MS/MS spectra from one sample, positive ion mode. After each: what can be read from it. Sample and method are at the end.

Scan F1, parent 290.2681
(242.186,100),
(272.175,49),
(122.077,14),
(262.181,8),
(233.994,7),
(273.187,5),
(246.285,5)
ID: Tentative composition C16H36NO3+. A better scan would help confirm this. Much of the strong signal is not assigned to this ion. RT = 394 s

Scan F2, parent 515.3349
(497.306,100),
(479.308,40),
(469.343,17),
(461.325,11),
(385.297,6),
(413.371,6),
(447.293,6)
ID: Composition C31H47O6+; not identified further. A better scan would help confirm this. Much of the strong signal is not assigned to this ion. RT = 407 s

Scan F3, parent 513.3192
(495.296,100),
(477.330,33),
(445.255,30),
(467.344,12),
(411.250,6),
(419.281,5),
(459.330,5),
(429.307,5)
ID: Composition C31H45O6+; not identified further. A better scan would help confirm this. Much of the strong signal is not assigned to this ion. RT = 392 s

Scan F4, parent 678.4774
(133.086,100) <C6H13O3+>,
(291.231,81) <C19H31O2+>,
(247.205,55) <C17H27O+>,
(177.112,24) <C8H17O4+>,
(165.091,22) <C10H13O2+>,
(121.064,16) <C8H9O+>,
(147.080,13) <C10H11O+>,
(353.279,9),
(273.220,9) <C19H29O+>,
(209.117,8) <C12H17O3+>,
(131.070,8) <C6H11O3+>,
(149.096,7) <C10H13O+>,
(191.106,6) <C12H15O2+>,
(335.257,5) <C21H35O3+>,
(163.111,5) <C11H15O+>,
(193.122,5) <C12H17O2+>,
(289.252,4) <C20H33O+>
ID: [M+NH4]+ of C35H64O11; a weak lead is CCCCCCCCCc1ccc(OCCOCCOCCOCCOCCOCCOCCOCCOCCOCCO)cc1 or something close to it. Likely class: Phenol ethers. RT = 401 s.
Candidates for C35H64O11 [M+NH4]+, with the chance of each: CCCCCCCCCc1ccc(OCCOCCOCCOCCOCCOCCOCCOCCOCCOCCO)cc1 34% | CC(C)CC(C)CC(C)c1ccc(OCCOCCOCCOCCOCCOCCOCCOCCOCCOCCO)cc1 6% | CCC(C)CCC(CC)c1ccc(OCCOCCOCCOCCOCCOCCOCCOCCOCCOCCO)cc1 6% | CCCCCCC(C)(C)c1ccc(OCCOCCOCCOCCOCCOCCOCCOCCOCCOCCO)cc1 4% | CC(C)CCCCCCc1ccc(OCCOCCOCCOCCOCCOCCOCCOCCOCCOCCO)cc1 3% | not listed 47%

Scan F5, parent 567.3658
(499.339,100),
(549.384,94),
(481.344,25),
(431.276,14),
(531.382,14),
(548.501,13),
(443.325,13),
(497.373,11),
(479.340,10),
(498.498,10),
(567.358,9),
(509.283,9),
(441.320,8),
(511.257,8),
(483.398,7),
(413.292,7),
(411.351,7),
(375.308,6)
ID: Composition C35H51O6+; not identified further. A better scan would help confirm this. RT = 396 s

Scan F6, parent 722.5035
(133.086,100) <C6H13O3+>,
(291.231,75) <C19H31O2+>,
(247.205,56) <C17H27O+>,
(177.112,24) <C8H17O4+>,
(165.091,18) <C10H13O2+>,
(121.064,17) <C8H9O+>,
(147.080,13) <C10H11O+>,
(273.221,9) <C19H29O+>,
(131.070,9) <C6H11O3+>,
(149.096,7) <C10H13O+>,
(209.116,6) <C12H17O3+>,
(191.106,5) <C12H15O2+>,
(193.122,4) <C12H17O2+>,
(335.257,4) <C21H35O3+>
ID: [M+NH4]+ of C37H68O12; a weak lead is CCCCCCCCCc1ccc(OCCOCCOCCOCCOCCOCCOCCOCCOCCOCCOCCO)cc1 or something close to it. Likely class: Phenol ethers. RT = 398 s.
Candidates for C37H68O12 [M+NH4]+, with the chance of each: CCCCCCCCCc1ccc(OCCOCCOCCOCCOCCOCCOCCOCCOCCOCCOCCO)cc1 39% | CCCCCCC(C)(C)c1ccc(OCCOCCOCCOCCOCCOCCOCCOCCOCCOCCOCCO)cc1 5% | CCC(C)CCC(CC)c1ccc(OCCOCCOCCOCCOCCOCCOCCOCCOCCOCCOCCO)cc1 5% | CCCCCC(C)(CC)c1ccc(OCCOCCOCCOCCOCCOCCOCCOCCOCCOCCOCCO)cc1 4% | not listed 47%

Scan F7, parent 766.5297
(133.086,100) <C6H13O3+>,
(291.231,76) <C19H31O2+>,
(247.205,58) <C17H27O+>,
(177.112,23) <C8H17O4+>,
(165.091,18) <C10H13O2+>,
(121.064,15) <C8H9O+>,
(147.080,14) <C10H11O+>,
(131.070,11) <C6H11O3+>,
(273.220,8) <C19H29O+>,
(149.096,8) <C10H13O+>,
(175.096,7) <C8H15O4+>,
(209.117,6) <C12H17O3+>,
(163.111,5) <C11H15O+>,
(191.107,4) <C12H15O2+>,
(289.252,4) <C20H33O+>,
(193.122,4) <C12H17O2+>
ID: [M+NH4]+ of C39H72O13; a weak lead is CCCCCCCCCc1ccc(OCCOCCOCCOCCOCCOCCOCCOCCOCCOCCOCCOCCO)cc1 or something close to it. Likely class: Phenol ethers. RT = 393 s.
Candidates for C39H72O13 [M+NH4]+, with the chance of each: CCCCCCCCCc1ccc(OCCOCCOCCOCCOCCOCCOCCOCCOCCOCCOCCOCCO)cc1 36% | CCC(C)CCC(CC)c1ccc(OCCOCCOCCOCCOCCOCCOCCOCCOCCOCCOCCOCCO)cc1 4% | CCCCCCC(C)(C)c1ccc(OCCOCCOCCOCCOCCOCCOCCOCCOCCOCCOCCOCCO)cc1 3% | not listed 57%

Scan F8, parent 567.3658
(293.138,100) <C16H21O5+>,
(275.127,82) <C16H19O4+>,
(375.179,70) <C21H27O6+ loss of C14H24>,
(355.190,55) <C22H27O4+>,
(413.231,52) <C25H33O5+ loss of C10H18O>,
(395.220,49) <C25H31O4+ loss of C10H20O2>,
(567.367,42) <C35H51O6+ precursor>,
(357.169,40) <C21H25O5+>,
(499.306,40) <C30H43O6+ loss of C5H8>,
(481.294,38) <C30H41O5+ loss of C5H10O>,
(277.143,37) <C16H21O4+>,
(359.184,33) <C21H27O5+>,
(337.179,28) <C22H25O3+>,
(341.173,27) <C21H25O4+>,
(133.101,27) <C10H13+>,
(221.081,21) <C12H13O4+>,
(343.189,21) <C21H27O4+>,
(373.200,21) <C22H29O5+ loss of C13H22O>
ID: Likely formula C35H50O6 ([M+H]+, ion C35H51O6+). RT = 396 s

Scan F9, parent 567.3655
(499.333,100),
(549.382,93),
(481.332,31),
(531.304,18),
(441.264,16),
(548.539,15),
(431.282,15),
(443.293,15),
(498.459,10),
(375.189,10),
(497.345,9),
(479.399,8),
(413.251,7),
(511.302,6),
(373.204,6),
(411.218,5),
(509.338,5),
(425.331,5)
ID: Composition C35H51O6+; not identified further. A better scan would help confirm this. Much of the strong signal is not assigned to this ion. RT = 406 s

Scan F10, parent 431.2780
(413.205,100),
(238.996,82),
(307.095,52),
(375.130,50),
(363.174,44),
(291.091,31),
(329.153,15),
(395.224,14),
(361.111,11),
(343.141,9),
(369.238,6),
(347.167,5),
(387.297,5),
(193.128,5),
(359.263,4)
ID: Tentative composition C26H39O5+. A better scan would help confirm this. Much of the strong signal is not assigned to this ion. RT = 400 s

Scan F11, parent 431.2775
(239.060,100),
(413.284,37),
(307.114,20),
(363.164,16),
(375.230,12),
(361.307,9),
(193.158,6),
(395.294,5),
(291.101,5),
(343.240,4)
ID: Tentative composition C26H39O5+. A better scan would help confirm this. Much of the strong signal is not assigned to this ion. RT = 391 s

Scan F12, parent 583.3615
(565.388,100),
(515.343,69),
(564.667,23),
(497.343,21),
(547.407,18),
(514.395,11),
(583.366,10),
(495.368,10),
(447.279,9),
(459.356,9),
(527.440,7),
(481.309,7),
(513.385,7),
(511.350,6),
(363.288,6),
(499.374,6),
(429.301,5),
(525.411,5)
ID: Composition C35H51O7+; not identified further. A better scan would help confirm this. Much of the strong signal is not assigned to this ion. RT = 393 s

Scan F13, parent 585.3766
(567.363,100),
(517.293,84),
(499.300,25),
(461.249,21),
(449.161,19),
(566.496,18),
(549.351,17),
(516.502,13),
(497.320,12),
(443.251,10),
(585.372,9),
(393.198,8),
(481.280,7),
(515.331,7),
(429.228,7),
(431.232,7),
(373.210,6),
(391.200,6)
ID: Composition C35H53O7+; not identified further. A better scan would help confirm this. Much of the strong signal is not assigned to this ion. RT = 408 s

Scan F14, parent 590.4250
(133.086,100),
(291.231,84) <C19H31O2+>,
(247.205,48) <C17H27O+>,
(165.091,33) <C10H13O2+>,
(177.112,25),
(121.064,23) <C8H9O+>,
(209.117,14) <C12H17O3+>,
(147.080,12) <C10H11O+>,
(273.221,7) <C19H29O+>,
(447.257,6) <C22H39O9+ loss of C9H21N>,
(335.257,6),
(149.096,6) <C10H13O+>,
(131.070,5) <C6H11O3+>,
(191.106,5) <C12H15O2+>,
(163.111,4) <C11H15O+>
ID: [M+NH4]+ of C31H56O9; a weak lead is CCCCCCCCCc1ccc(OCCOCCOCCOCCOCCOCCOCCOCCO)cc1 or something close to it. RT = 402 s.
Candidates for C31H56O9 [M+NH4]+, with the chance of each: CCCCCCCCCc1ccc(OCCOCCOCCOCCOCCOCCOCCOCCO)cc1 32% | CCCCCCC(C)(C)c1ccc(OCCOCCOCCOCCOCCOCCOCCOCCO)cc1 6% | CCC(C)CCC(CC)c1ccc(OCCOCCOCCOCCOCCOCCOCCOCCO)cc1 4% | CCCCC(CCCC)c1ccc(OCCOCCOCCOCCOCCOCCOCCOCCO)cc1 4% | CCCCCC(C)(CC)c1ccc(OCCOCCOCCOCCOCCOCCOCCOCCO)cc1 3% | not listed 51%

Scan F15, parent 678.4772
(133.086,100) <C6H13O3+>,
(291.231,79) <C19H31O2+>,
(247.205,51) <C17H27O+>,
(353.279,50),
(177.112,24) <C8H17O4+>,
(165.091,21) <C10H13O2+>,
(121.064,16) <C8H9O+>,
(466.363,15) <C28H50O5+•>,
(147.080,13) <C10H11O+>,
(254.211,13) <C15H28NO2+>,
(209.117,8) <C12H17O3+>,
(131.070,8) <C6H11O3+>,
(273.221,8) <C19H29O+>,
(213.159,8),
(149.096,7) <C10H13O+>,
(175.096,5) <C8H15O4+>,
(191.106,5) <C12H15O2+>,
(163.111,5) <C11H15O+>
ID: [M+NH4]+ of C35H64O11; a weak lead is CCCCCCCCCc1ccc(OCCOCCOCCOCCOCCOCCOCCOCCOCCOCCO)cc1 or something close to it. Likely class: Phenol ethers. RT = 392 s.
Candidates for C35H64O11 [M+NH4]+, with the chance of each: CCCCCCCCCc1ccc(OCCOCCOCCOCCOCCOCCOCCOCCOCCOCCO)cc1 34% | CC(C)CC(C)CC(C)c1ccc(OCCOCCOCCOCCOCCOCCOCCOCCOCCOCCO)cc1 6% | CCC(C)CCC(CC)c1ccc(OCCOCCOCCOCCOCCOCCOCCOCCOCCOCCO)cc1 6% | CCCCCCC(C)(C)c1ccc(OCCOCCOCCOCCOCCOCCOCCOCCOCCOCCO)cc1 4% | CC(C)CCCCCCc1ccc(OCCOCCOCCOCCOCCOCCOCCOCCOCCOCCO)cc1 3% | not listed 47%

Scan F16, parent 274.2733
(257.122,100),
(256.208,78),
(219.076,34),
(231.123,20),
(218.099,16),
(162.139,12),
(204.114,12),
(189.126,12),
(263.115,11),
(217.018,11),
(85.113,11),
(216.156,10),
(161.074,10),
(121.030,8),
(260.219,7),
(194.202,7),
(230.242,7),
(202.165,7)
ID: Tentative composition C16H36NO2+. Much of the strong signal is not assigned to this ion. RT = 398 s

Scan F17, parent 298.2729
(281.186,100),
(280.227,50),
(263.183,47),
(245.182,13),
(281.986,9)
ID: Tentative composition C18H36NO2+. Much of the strong signal is not assigned to this ion. RT = 408 s

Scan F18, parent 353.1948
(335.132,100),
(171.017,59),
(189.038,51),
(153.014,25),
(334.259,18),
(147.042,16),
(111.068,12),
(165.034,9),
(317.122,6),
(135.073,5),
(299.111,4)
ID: Composition C19H29O6+; not identified further. A better scan would help confirm this. Much of the strong signal is not assigned to this ion. RT = 400 s

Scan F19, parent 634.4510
(133.086,100) <C6H13O3+>,
(291.231,81) <C19H31O2+>,
(247.205,52) <C17H27O+>,
(165.091,24) <C10H13O2+>,
(177.112,22) <C8H17O4+>,
(121.064,19) <C8H9O+>,
(147.080,11) <C10H11O+>,
(209.117,11) <C12H17O3+>,
(273.220,7) <C19H29O+>,
(131.070,6) <C6H11O3+>,
(149.096,6) <C10H13O+>,
(191.106,5) <C12H15O2+>,
(335.257,5) <C21H35O3+>
ID: Tentatively Nonoxynol-9, CCCCCCCCCc1ccc(OCCOCCOCCOCCOCCOCCOCCOCCOCCO)cc1 (C33H60O10, [M+NH4]+). RT = 405 s.
Candidates for C33H60O10 [M+NH4]+, with the chance of each: Nonoxynol-9, CCCCCCCCCc1ccc(OCCOCCOCCOCCOCCOCCOCCOCCOCCO)cc1 52% | CCC(C)CCC(CC)c1ccc(OCCOCCOCCOCCOCCOCCOCCOCCOCCO)cc1 7% | CCC(C)CC(C)(CC)c1ccc(OCCOCCOCCOCCOCCOCCOCCOCCOCCO)cc1 6% | CCCCCCC(C)(C)c1ccc(OCCOCCOCCOCCOCCOCCOCCOCCOCCO)cc1 5% | not listed 30%

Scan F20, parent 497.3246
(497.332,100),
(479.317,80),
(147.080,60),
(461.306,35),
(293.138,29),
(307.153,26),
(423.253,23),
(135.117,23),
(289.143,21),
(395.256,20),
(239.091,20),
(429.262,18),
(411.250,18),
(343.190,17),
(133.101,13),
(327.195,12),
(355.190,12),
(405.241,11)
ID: Mass differences fit C5H8 to 429.262. Fragments with one fitting formula: 135.117 C10H15+, 133.101 C10H13+. RT = 396 s

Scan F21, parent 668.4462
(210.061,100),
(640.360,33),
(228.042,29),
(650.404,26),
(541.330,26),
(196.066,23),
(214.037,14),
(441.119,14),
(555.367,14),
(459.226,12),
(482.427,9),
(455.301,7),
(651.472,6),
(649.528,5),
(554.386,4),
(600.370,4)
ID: Composition C35H62N3O9+; not identified further. A better scan would help confirm this. RT = 406 s

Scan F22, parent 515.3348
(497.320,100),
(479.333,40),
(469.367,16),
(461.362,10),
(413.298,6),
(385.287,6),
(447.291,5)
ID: Composition C31H47O6+; not identified further. A better scan would help confirm this. RT = 398 s

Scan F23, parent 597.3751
(307.153,100) <C17H23O5+>,
(597.375,80) <C36H53O7+ precursor>,
(377.195,76) <C21H29O6+>,
(359.184,65) <C21H27O5+>,
(289.143,58) <C17H21O4+>,
(305.138,47) <C17H21O5+>,
(443.242,44) <C26H35O6+ loss of C10H18O>,
(511.304,39) <C31H43O6+ loss of C5H10O>,
(341.174,39) <C21H25O4+>,
(525.321,39) <C32H45O6+ loss of C4H8O>,
(425.231,37) <C26H33O5+ loss of C10H20O2>,
(371.185,37) <C22H27O5+>,
(275.127,31) <C16H19O4+>,
(529.316,30) <C31H45O7+ loss of C5H8>,
(579.372,29),
(461.252,28) <C26H37O7+ loss of C10H16>,
(409.236,28) <C26H33O4+ loss of C10H20O3>,
(135.116,27) <C10H15+>
ID: Likely formula C36H52O7 ([M+H]+, ion C36H53O7+). Likely class: Prenol lipids. RT = 394 s

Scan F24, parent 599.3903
(307.154,100) <C17H23O5+>,
(539.231,34),
(373.200,25) <C22H29O5+>,
(305.106,21),
(445.258,20) <C26H37O6+ loss of C10H18O>,
(289.143,20) <C17H21O4+>,
(427.247,16) <C26H35O5+ loss of C10H20O2>,
(355.190,16) <C22H27O4+>,
(133.101,15) <C10H13+>,
(227.059,15),
(331.121,14),
(361.201,14) <C21H29O5+>,
(291.159,14) <C17H23O4+>,
(217.158,14) <C15H21O+>,
(513.323,12),
(263.059,12),
(343.190,11) <C21H27O4+>,
(203.037,11)
ID: Tentative composition C36H55O7+. RT = 400 s

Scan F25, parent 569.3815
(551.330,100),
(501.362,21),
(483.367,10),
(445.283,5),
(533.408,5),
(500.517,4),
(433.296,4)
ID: Composition C35H53O6+; not identified further. A better scan would help confirm this. Much of the strong signal is not assigned to this ion. RT = 402 s

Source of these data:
Source given for the study: soil microbial community
Mass spectrometer: LTQ Orbitrap Velos Pro
Method: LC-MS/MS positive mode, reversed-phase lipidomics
Time: 30 min after wet-up
Treatment: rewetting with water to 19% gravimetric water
Material: arid grassland soil
Data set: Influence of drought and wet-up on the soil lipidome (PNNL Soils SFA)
Keywords: soil lipidomics, drought, wet-up
